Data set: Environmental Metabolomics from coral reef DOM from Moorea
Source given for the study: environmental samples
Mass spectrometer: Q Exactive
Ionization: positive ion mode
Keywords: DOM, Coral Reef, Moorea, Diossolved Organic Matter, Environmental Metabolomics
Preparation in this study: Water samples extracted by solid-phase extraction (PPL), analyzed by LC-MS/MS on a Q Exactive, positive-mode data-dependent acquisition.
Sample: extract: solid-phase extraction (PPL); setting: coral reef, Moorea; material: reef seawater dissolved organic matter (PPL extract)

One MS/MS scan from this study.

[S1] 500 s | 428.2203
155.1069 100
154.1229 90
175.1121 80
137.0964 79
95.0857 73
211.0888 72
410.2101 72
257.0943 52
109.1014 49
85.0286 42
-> Candidate ion formulas, none certain: C21H35NO6P+ (96% of fragment height). The first would be C21H34NO6P as [M+H]+. Mass differences fit H2O to 410.2101. Fragments with one fitting formula: 155.1069 C9H15O2+, 154.1229 C9H16NO+, 137.0964 C9H13O+, 109.1014 C8H13+, 95.0857 C7H11+, 85.0286 C4H5O2+.
